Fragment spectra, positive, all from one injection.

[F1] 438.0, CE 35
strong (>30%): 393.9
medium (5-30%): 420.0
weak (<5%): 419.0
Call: Likely inorganic or metal-containing ion. This scan alone may not settle the call. tR 7.6 min.

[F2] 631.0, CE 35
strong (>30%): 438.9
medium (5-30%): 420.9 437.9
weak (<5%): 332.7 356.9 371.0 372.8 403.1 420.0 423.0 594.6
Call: Likely inorganic or metal-containing ion. tR 7.6 min.

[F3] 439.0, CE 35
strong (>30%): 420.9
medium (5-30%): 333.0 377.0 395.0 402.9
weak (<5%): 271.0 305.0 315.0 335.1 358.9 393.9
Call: Likely inorganic or metal-containing ion. This scan alone may not settle the call. tR 7.6 min.

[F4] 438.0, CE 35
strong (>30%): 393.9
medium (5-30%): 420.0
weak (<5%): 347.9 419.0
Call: Likely inorganic or metal-containing ion. tR 7.6 min.

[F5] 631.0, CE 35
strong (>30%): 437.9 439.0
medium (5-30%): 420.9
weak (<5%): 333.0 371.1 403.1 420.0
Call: Likely inorganic or metal-containing ion. This scan alone may not settle the call. tR 7.6 min.

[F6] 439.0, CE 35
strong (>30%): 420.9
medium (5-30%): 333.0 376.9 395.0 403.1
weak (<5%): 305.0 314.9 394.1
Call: Likely inorganic or metal-containing ion. This scan alone may not settle the call. tR 7.6 min.

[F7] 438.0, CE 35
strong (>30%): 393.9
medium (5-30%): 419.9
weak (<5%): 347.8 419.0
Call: Likely inorganic or metal-containing ion. tR 7.6 min.

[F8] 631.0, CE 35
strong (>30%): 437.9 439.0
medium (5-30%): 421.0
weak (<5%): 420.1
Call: Likely inorganic or metal-containing ion. This scan alone may not settle the call. tR 7.6 min.

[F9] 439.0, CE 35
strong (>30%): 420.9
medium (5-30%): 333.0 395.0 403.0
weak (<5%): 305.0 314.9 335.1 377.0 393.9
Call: Likely inorganic or metal-containing ion. This scan alone may not settle the call. tR 7.7 min.

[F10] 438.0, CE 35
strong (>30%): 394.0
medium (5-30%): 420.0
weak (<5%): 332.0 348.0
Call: Likely inorganic or metal-containing ion. tR 7.7 min.

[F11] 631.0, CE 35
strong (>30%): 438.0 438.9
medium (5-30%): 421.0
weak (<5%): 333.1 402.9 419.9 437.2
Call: Likely inorganic or metal-containing ion. tR 7.7 min.

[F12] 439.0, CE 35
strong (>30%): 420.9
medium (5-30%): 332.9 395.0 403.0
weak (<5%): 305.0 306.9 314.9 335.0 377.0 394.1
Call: Likely inorganic or metal-containing ion. This scan alone may not settle the call. tR 7.7 min.

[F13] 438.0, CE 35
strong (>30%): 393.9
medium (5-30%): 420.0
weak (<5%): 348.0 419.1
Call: Likely inorganic or metal-containing ion. tR 7.7 min.

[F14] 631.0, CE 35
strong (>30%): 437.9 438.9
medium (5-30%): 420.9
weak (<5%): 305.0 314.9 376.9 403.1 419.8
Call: Likely inorganic or metal-containing ion. tR 7.7 min.

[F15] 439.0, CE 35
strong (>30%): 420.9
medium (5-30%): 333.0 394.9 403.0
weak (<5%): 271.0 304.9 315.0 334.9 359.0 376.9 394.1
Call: Likely inorganic or metal-containing ion. This scan alone may not settle the call. tR 7.7 min.

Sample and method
Listed for the study as a whole: Allium tuberosum, Allium fistulosum x Allium tuberosum, Allium fistulosum, blank sample
Acquired on: LTQ-FT (Thermo Fisher Scientific)
Sample: organism: Allium tuberosum; tissue: leaf; cultivar: Kinumidori
Title: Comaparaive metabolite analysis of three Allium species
